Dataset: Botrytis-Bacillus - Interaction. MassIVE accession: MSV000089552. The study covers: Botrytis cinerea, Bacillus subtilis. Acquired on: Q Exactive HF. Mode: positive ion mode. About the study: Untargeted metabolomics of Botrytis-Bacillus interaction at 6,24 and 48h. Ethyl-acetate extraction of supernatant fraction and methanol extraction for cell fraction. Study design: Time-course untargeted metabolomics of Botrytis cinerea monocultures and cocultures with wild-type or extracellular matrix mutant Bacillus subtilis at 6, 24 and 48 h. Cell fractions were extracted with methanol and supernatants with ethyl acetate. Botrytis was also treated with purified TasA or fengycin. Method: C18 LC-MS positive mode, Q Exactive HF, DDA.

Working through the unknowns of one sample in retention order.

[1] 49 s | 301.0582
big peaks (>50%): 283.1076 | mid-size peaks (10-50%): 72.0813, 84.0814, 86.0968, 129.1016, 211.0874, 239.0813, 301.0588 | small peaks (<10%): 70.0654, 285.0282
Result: Small ions: 86.0968 C5H12N+, 84.0814 C5H10N+, 72.0813 C4H10N+, 70.0654 C4H8N+. Formula: undetermined. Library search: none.

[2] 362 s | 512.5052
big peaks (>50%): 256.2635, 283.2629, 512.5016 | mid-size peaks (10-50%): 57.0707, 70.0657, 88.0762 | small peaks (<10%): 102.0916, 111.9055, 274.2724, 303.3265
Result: Small ions: 102.0916 C5H12NO+, 88.0762 C4H10NO+, 70.0657 C4H8N+. Ranked ion formulas (unconfirmed): C32H66NO3+ (65% of fragment height). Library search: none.

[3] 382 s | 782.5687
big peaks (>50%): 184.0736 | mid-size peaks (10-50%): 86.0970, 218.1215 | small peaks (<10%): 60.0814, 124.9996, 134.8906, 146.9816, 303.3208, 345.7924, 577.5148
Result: Best ion formula, uncertain: C42H82NNaO8P+. A better scan would help confirm this. Estimated probability 0.80.
Assigned peaks: 86.0970: C5H12N+; 146.9816: C2H5NaO4P+

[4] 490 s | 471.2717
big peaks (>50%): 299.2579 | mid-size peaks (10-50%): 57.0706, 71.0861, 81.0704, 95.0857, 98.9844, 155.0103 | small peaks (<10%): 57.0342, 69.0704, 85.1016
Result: Likely the lipid LPG 15:0 (C21H43O9P, [M+H]+). Estimated probability 0.88.
Assigned peaks: 57.0342: C3H5O+; 57.0706: C4H9+; 69.0704: C5H9+; 71.0861: C5H11+; 81.0704: C6H9+; 85.1016: C6H13+; 95.0857: C7H11+; 98.9844: H4O4P+; 155.0103: C3H8O5P+; 299.2579: C18H35O3+
